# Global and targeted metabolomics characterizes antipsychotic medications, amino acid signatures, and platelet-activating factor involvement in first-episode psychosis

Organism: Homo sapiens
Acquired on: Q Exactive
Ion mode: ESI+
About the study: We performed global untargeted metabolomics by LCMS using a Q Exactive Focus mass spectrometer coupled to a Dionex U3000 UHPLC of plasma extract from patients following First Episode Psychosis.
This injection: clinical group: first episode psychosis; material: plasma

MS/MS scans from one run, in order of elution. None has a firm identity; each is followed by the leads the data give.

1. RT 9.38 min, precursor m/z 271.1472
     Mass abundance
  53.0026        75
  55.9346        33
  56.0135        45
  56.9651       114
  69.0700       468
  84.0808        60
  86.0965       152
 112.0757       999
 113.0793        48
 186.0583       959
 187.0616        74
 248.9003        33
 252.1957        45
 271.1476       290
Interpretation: Fragments: 186.0583 C8H12NO2S+, 112.0757 C6H10NO+, 86.0965 C5H12N+, 69.0700 C5H9+. Ion C13H23N2O2S+, likely [M+H]+ of C13H22N2O2S; structure open. Confidence 0.78.
Possible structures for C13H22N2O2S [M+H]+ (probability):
- O=C(CSC(=O)N1CCCCC1)N1CCCCC1 (in silico): 10%
- something else: 90%

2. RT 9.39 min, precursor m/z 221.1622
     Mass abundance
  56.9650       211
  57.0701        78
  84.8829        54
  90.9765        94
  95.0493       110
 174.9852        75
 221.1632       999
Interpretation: Ion formula C11H22N2NaO+; adduct and structure open. This ion alone may not settle the call.

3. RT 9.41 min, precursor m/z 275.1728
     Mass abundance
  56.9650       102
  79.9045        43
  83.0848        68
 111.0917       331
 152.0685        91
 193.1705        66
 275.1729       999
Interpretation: Low-mass fragments fit 111.0917 C6H11N2+, 83.0848 C6H11+.

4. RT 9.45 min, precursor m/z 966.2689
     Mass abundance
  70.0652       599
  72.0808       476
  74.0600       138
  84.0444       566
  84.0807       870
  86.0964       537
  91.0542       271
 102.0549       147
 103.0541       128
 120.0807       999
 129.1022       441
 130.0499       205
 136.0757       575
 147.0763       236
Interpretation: Low-mass fragments fit 136.0757 C8H10NO+, 120.0807 C8H10N+, 84.0807 C5H10N+, 84.0444 C4H6NO+, 70.0652 C4H8N+.

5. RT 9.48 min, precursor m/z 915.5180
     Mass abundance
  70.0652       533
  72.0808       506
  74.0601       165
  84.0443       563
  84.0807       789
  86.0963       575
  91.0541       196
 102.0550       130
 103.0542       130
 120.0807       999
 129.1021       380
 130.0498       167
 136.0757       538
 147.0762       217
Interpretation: Low-mass fragments fit 136.0757 C8H10NO+, 120.0807 C8H10N+, 86.0963 C5H12N+, 84.0807 C5H10N+, 84.0443 C4H6NO+.

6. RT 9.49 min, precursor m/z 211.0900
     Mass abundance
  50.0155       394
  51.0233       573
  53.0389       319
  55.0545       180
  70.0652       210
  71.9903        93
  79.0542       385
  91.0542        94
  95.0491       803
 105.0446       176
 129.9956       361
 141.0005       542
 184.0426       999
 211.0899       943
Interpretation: Low-mass fragments fit 95.0491 C6H7O+, 79.0542 C6H7+, 70.0652 C4H8N+, 53.0389 C4H5+, 51.0233 C4H3+.

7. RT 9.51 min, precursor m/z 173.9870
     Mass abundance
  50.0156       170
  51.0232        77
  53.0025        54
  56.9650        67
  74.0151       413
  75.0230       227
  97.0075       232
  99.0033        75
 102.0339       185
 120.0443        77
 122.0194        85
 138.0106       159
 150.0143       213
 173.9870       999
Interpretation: Ion formula C7H6Cl2N+; adduct and structure open. May be an in-source fragment.

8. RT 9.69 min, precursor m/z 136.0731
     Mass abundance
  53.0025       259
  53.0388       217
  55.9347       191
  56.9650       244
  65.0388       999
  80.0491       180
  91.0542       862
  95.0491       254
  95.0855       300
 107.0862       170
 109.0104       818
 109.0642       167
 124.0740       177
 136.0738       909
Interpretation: Ion formula C6H11NNaO+; adduct and structure open. This ion alone may not settle the call.

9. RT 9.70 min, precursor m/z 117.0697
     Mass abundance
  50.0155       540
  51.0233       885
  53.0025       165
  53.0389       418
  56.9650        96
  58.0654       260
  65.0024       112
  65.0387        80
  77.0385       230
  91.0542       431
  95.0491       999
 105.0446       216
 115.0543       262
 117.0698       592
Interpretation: Fragment formulas: 91.0542 C7H7+, 77.0385 C6H5+, 65.0387 C5H5+, 53.0389 C4H5+, 51.0233 C4H3+. Ion formula C9H9+; adduct and structure open. Confidence 0.97.

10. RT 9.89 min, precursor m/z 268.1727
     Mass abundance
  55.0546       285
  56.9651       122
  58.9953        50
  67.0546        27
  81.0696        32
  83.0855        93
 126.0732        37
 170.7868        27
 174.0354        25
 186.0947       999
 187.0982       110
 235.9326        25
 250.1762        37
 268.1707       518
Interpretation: Tentative formulas, best first: C15H26NOS+ (score 0.70, explains 54%). The first would be C15H25NOS as [M+H]+. If C15H26NOS+: assigned ions: 186.0947 C9H16NOS+, 55.0546 C4H7+.

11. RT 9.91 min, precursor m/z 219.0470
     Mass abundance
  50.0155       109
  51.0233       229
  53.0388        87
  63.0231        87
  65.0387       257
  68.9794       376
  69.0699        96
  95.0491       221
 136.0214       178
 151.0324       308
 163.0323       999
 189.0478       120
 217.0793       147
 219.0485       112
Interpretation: Ion formula C12H11O2S+; adduct and structure open. This scan alone may not settle the call.

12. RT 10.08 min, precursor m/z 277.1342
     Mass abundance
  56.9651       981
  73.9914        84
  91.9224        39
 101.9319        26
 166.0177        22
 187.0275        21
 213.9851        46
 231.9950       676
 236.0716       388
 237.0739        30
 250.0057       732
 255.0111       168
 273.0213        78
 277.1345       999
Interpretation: Reads as calcium adduct ion (CaC14H23NO2+). Confidence 0.67.

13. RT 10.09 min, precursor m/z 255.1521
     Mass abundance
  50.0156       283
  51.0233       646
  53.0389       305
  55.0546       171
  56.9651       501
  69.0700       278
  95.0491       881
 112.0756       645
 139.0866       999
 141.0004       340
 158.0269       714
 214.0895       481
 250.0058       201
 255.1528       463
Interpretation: Low-mass fragments fit 139.0866 C7H11N2O+, 112.0756 C6H10NO+, 95.0491 C6H7O+, 53.0389 C4H5+, 51.0233 C4H3+.

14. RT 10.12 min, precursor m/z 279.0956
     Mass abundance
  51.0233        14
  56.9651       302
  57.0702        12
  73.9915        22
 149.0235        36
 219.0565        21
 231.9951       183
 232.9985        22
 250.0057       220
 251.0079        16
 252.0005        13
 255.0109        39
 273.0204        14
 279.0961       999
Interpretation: Ion formula C12H20N2NaS2+; adduct and structure open. This ion alone may not settle the call.

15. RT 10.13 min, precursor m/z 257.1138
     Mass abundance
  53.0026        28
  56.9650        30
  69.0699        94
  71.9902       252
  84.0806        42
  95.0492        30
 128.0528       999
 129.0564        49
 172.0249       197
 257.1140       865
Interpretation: Main product ions: 172.0249 C7H10NS2+, 128.0528 C6H10NS+, 84.0806 C5H10N+, 71.9902 C2H2NS+, 69.0699 C5H9+. [M+H]+ of C12H20N2S2; best candidate, uncertain: 1,2-di(piperidin-1-yl)ethane-1,2-dithione, S=C(C(=S)N1CCCCC1)N1CCCCC1. Confidence 0.56.
Possible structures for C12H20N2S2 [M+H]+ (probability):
- 1,2-di(piperidin-1-yl)ethane-1,2-dithione, S=C(C(=S)N1CCCCC1)N1CCCCC1: 56%
- something else: 44%

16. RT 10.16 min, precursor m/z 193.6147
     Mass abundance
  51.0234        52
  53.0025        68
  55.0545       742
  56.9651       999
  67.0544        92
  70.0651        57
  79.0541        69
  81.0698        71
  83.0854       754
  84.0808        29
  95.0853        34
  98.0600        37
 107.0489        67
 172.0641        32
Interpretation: No annotation.

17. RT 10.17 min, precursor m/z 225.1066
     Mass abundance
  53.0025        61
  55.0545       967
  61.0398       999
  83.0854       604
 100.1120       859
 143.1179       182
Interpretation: Low-mass fragments fit 100.1120 C6H14N+, 83.0854 C6H11+, 55.0545 C4H7+.

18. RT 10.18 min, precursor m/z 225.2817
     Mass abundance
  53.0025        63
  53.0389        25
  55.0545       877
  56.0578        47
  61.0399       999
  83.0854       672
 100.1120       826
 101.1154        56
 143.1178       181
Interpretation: No annotation.

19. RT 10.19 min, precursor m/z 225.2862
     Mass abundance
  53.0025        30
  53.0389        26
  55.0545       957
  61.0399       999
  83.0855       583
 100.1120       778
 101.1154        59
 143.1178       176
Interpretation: No annotation.

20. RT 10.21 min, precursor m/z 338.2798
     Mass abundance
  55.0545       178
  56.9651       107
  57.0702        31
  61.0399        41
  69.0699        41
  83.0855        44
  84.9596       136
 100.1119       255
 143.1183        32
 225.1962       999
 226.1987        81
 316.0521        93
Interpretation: Fragments: 225.1962 C13H25N2O+, 100.1119 C6H14N+, 83.0855 C6H11+, 55.0545 C4H7+. Tentative composition C19H36N3O2+. Confidence 0.67.

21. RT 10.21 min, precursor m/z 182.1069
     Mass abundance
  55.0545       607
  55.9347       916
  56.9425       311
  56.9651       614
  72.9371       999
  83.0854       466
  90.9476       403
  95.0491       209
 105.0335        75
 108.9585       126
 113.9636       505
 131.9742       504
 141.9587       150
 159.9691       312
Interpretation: Unknown.

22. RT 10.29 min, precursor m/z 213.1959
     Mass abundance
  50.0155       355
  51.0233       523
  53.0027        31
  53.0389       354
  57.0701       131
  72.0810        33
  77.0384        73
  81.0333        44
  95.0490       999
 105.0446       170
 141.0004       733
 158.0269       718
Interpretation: Tentative composition C12H25N2O+. This ion alone may not settle the call. Confidence 0.61.

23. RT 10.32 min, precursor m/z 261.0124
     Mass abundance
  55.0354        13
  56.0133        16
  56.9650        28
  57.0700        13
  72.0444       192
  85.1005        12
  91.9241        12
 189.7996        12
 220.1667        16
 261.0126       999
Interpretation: Low-mass fragments fit 57.0700 C4H9+, 56.0133 C2H2NO+.

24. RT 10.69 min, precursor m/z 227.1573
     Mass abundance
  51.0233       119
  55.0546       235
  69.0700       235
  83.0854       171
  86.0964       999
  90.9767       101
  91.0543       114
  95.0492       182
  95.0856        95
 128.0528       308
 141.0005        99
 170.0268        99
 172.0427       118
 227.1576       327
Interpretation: Fragments: 128.0528 C6H10NS+, 86.0964 C5H12N+, 83.0854 C6H11+, 69.0700 C5H9+, 55.0546 C4H7+, 51.0233 C4H3+. [M+H]+ of C12H22N2S; best candidate, uncertain: N-cyclohexylpiperidine-1-carbothioamide, S=C(NC1CCCCC1)N1CCCCC1. Confidence 0.56.
Possible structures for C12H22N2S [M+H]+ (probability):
- N-cyclohexylpiperidine-1-carbothioamide, S=C(NC1CCCCC1)N1CCCCC1: 56%
- something else: 44%

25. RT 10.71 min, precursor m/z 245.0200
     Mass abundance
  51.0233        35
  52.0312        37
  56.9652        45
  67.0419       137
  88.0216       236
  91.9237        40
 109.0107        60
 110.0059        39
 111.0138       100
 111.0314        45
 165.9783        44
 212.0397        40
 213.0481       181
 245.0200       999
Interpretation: Tentative formulas, best first: C12H9N2S2+ (score 0.85, explains 69%). The first would be C12H8N2S2 as [M+H]+. If C12H9N2S2+: fragments: 213.0481 C12H9N2S+, 165.9783 C7H4NS2+, 109.0107 C6H5S+.

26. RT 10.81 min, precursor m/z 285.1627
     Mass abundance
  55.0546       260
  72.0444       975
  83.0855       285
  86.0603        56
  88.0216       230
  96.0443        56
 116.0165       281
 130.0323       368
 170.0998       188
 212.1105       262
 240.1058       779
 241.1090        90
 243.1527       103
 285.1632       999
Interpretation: Main product ions: 240.1058 C12H18NO2S+, 72.0444 C3H6NO+. Tentative composition C14H25N2O2S+. Confidence 0.76.

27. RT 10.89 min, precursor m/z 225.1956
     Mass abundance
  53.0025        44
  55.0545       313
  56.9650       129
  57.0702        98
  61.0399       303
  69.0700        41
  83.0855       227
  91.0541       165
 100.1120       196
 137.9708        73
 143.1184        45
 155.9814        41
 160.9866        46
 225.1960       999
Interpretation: Peaks explained: 100.1120 C6H14N+, 83.0855 C6H11+, 55.0545 C4H7+. Tentatively Dicyclohexylurea, O=C(NC1CCCCC1)NC1CCCCC1 or a related isomer (C13H24N2O, [M+H]+). Confidence 0.60.
Possible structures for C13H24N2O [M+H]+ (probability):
- Dicyclohexylurea, O=C(NC1CCCCC1)NC1CCCCC1: 25%
- something else: 75%

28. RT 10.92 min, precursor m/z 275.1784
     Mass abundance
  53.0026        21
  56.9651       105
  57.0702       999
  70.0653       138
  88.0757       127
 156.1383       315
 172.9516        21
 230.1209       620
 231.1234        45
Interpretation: Tentative formulas, best first: C13H27N2O2S+ (score 0.83, explains 80%). The first would be C13H26N2O2S as [M+H]+. If C13H27N2O2S+: fragments: 230.1209 C11H20NO2S+, 57.0702 C4H9+. Mass differences fit C2H7N to 230.1209.

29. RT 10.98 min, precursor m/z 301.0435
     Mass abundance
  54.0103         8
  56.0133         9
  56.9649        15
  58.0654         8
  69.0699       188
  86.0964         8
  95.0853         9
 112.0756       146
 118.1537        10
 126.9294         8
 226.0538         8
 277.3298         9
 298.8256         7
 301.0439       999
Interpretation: Tentative formulas, best first: C13H14N2NaOS2+ (score 0.17, explains 73%). Low-mass fragments fit 69.0699 C5H9+.
